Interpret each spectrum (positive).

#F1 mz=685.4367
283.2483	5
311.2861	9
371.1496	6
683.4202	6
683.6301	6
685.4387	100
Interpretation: Ion formula C42H63NaO4P+; adduct and structure open. Another ion of the same compound would help confirm this. Eluted at 480 s.

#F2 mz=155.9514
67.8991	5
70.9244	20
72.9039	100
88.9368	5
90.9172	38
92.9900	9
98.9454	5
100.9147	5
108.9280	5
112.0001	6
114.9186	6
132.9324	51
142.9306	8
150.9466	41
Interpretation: Reads as inorganic or metal-containing ion. Eluted at 568 s.

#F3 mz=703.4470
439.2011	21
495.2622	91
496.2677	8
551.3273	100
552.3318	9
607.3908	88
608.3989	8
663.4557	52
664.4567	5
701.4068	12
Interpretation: Best ion formula, uncertain: C42H65NaO5P+. Eluted at 506 s.
Fragment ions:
- 663.4557 C42H64O4P+ (loss of HNaO)
- 495.2622 C28H41NaO4P+
- 439.2011 C24H33NaO4P+

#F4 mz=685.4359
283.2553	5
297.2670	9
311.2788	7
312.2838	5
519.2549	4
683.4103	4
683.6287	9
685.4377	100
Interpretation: Best ion formula, uncertain: C42H63NaO4P+. Another ion of the same compound would help confirm this. Eluted at 479 s.

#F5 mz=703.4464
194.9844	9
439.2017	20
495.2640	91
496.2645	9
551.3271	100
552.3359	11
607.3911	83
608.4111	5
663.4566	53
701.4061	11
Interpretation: Best ion formula, uncertain: C42H65NaO5P+. Eluted at 508 s.
Fragment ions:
- 607.3911 C38H56O4P+ (loss of C4H9NaO)
- 495.2640 C28H41NaO4P+
- 439.2017 C24H33NaO4P+

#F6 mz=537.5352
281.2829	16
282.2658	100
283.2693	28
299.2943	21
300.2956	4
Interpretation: Formula candidates: C34H69N2O2+ (50% of fragment height). Eluted at 518 s.

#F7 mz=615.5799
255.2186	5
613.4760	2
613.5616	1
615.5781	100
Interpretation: Best ion formula, uncertain: C38H76N2NaO2+. A better scan would help confirm this. Eluted at 535 s.

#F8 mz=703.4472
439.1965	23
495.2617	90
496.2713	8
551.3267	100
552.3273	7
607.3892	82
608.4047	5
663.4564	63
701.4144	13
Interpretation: Best ion formula, uncertain: C42H65NaO5P+. Eluted at 509 s.

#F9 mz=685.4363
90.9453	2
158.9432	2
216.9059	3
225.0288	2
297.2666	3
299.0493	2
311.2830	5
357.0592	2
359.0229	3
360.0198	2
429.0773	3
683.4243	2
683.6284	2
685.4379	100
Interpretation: Best ion formula, uncertain: C42H63NaO4P+. Another ion of the same compound would help confirm this. Eluted at 535 s.

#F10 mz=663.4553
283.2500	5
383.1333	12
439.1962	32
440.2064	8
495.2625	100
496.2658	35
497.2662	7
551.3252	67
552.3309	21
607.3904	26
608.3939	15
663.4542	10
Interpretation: Ion formula C42H64O4P+; adduct and structure open. A better scan would help confirm this. Eluted at 497 s.

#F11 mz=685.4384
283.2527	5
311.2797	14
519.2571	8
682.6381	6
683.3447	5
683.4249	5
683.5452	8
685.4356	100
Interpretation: Best ion formula, uncertain: C42H63NaO4P+. Another ion of the same compound would help confirm this. Eluted at 489 s.

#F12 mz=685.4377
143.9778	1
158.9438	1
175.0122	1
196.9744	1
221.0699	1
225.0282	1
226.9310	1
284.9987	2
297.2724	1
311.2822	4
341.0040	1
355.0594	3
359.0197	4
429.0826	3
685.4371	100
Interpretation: Best ion formula, uncertain: C42H63NaO4P+. Another ion of the same compound would help confirm this. Eluted at 529 s.

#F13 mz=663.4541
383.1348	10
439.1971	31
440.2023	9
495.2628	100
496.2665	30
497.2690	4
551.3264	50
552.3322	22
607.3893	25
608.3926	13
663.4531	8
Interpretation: Ion formula C42H64O4P+; adduct and structure open. A better scan would help confirm this. Eluted at 499 s.

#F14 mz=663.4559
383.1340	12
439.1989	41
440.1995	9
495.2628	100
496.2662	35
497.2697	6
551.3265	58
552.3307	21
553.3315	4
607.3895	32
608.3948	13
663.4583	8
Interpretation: Ion formula C42H64O4P+; adduct and structure open. A better scan would help confirm this. Eluted at 501 s.

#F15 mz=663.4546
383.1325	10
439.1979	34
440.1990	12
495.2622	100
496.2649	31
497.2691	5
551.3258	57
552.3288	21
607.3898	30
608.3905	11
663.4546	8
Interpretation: Ion formula C42H64O4P+; adduct and structure open. A better scan would help confirm this. Eluted at 498 s.

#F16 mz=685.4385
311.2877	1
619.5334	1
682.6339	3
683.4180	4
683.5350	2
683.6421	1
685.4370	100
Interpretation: Best ion formula, uncertain: C42H63NaO4P+. Another ion of the same compound would help confirm this. Eluted at 493 s.

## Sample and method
Species: Staphylococcus sp.
Acquired on: impact HD
Study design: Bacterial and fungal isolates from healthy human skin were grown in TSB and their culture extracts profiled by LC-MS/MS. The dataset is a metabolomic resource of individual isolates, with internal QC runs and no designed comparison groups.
This injection: medium: TSB; extract: SPE HLB, 100% MeOH elution; material: culture extract of skin isolate; setting: human skin isolate
Data set: Human Skin Microbiome Isolates
MassIVE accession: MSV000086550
